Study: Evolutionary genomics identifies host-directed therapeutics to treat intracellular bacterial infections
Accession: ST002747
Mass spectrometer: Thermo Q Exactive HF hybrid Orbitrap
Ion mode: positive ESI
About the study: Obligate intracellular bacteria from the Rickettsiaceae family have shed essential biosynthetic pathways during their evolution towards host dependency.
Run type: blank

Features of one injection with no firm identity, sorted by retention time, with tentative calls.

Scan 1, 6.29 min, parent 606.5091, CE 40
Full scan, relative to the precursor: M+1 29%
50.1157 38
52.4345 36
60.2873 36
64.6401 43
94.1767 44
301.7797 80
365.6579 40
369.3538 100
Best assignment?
Best ion formula, uncertain: C35H69NNaO5+. This ion alone may not settle the call. Some main peaks are unassigned, so the spectrum may be mixed.

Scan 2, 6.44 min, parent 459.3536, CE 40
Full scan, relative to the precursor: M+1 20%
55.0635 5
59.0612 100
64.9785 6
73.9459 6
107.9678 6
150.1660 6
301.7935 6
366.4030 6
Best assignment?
By mass alone: 59.0612 C2H7N2+. Candidate ion formulas, none certain: C23H47N4O5+ (37% of fragment height). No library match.

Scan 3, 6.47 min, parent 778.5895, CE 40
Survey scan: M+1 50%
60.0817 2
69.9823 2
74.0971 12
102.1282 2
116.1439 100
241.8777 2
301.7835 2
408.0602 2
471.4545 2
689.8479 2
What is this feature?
By mass alone: 116.1439 C7H18N+, 74.0971 C4H12N+. No formula scored well. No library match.

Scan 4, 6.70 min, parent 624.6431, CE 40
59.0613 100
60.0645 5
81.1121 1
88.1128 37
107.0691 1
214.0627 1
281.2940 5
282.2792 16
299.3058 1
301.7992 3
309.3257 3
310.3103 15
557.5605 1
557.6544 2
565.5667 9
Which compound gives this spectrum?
By mass alone: 88.1128 C5H14N+, 59.0613 C2H7N2+. No formula scored well. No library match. The spectrum may be mixed.

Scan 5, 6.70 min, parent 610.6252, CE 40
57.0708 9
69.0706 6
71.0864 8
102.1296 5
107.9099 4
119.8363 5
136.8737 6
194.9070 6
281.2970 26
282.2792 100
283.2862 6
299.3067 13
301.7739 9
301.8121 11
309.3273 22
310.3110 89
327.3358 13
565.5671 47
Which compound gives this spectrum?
By mass alone: 71.0864 C5H11+, 69.0706 C5H9+, 57.0708 C4H9+. No formula scored well. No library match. The spectrum may be mixed.

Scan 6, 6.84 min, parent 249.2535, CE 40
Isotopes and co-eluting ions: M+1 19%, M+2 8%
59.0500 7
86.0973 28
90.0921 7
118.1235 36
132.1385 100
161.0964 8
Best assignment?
By mass alone: 132.1385 C7H18NO+, 118.1235 C6H16NO+, 90.0921 C4H12NO+. No formula scored well. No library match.

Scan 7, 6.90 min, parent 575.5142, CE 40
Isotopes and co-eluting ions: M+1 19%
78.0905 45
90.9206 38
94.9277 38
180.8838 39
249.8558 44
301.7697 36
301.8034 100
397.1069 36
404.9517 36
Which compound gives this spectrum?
Likely inorganic or metal-containing ion. Confidence 0.65.

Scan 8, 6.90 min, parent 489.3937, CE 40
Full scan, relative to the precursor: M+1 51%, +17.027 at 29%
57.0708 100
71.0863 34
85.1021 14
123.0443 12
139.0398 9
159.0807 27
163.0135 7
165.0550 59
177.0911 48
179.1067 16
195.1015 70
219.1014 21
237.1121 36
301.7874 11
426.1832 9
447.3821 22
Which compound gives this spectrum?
By mass alone: 139.0398 C7H7O3+, 85.1021 C6H13+, 71.0863 C5H11+, 57.0708 C4H9+. No formula scored well. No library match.

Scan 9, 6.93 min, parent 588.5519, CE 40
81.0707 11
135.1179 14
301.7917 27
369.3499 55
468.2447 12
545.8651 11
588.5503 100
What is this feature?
By mass alone: 135.1179 C10H15+, 81.0707 C6H9+. No formula scored well. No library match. The spectrum may be mixed.

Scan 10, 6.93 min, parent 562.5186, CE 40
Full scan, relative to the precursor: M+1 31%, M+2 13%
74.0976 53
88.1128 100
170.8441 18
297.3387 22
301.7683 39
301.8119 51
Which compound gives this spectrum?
Best ion formula, uncertain: C36H68NO3+. Confidence 0.51.

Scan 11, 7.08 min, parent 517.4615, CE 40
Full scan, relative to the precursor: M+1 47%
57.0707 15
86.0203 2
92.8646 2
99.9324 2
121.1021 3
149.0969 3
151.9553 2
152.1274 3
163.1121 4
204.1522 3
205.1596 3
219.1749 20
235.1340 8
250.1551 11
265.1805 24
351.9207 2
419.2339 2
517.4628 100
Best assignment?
Candidate ion formulas, none certain: C34H61O3+ (65% of fragment height). The first would be C34H60O3 as [M+H]+. Under C34H61O3+: fragment formulas: 265.1805 C16H25O3+, 235.1340 C14H19O3+, 219.1749 C15H23O+, 205.1596 C14H21O+, 163.1121 C11H15O+, 149.0969 C10H13O+, 121.1021 C9H13+, 57.0707 C4H9+. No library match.

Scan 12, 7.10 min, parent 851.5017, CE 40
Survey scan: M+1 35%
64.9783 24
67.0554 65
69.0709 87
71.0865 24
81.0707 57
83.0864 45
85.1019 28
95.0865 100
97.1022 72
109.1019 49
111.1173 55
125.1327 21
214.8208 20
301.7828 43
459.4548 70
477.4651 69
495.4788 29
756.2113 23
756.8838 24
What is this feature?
By mass alone: 125.1327 C9H17+, 111.1173 C8H15+, 109.1019 C8H13+, 97.1022 C7H13+, 95.0865 C7H11+, 85.1019 C6H13+, 83.0864 C6H11+, 81.0707 C6H9+, 71.0865 C5H11+. No formula scored well. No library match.

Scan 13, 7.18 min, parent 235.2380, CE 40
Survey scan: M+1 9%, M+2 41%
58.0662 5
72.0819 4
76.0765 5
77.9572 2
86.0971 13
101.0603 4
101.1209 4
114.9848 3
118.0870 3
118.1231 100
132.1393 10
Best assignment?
The ion at 118.1231 would be the monomer if this is a proton-bound dimer. By mass alone: 132.1393 C7H18NO+, 118.1231 C6H16NO+, 76.0765 C3H10NO+. No formula scored well. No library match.

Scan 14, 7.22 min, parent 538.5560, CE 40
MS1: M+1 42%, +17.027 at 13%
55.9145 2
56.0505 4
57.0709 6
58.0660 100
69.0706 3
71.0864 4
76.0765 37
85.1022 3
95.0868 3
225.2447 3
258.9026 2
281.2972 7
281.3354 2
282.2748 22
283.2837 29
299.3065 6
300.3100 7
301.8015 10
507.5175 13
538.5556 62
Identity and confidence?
Precursor loses CH5N to 507.5175. Candidate ion formulas, none certain: C35H72NO2+ (43% of fragment height). The first would be C35H71NO2 as [M+H]+. Under C35H72NO2+: fragment formulas: 507.5175 C34H67O2+, 76.0765 C3H10NO+, 58.0660 C3H8N+, 57.0709 C4H9+. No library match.

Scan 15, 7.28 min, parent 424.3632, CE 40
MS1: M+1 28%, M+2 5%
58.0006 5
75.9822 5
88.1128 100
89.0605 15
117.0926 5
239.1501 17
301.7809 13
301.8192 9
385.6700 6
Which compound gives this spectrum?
Best ion formula, uncertain: C22H50NO6+. Class: Organooxygen compounds. Confidence 0.87.
Fragment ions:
  m/z 239.1501 C10H23O6+ (C12H27N lost)
  m/z 117.0926 C6H13O2+
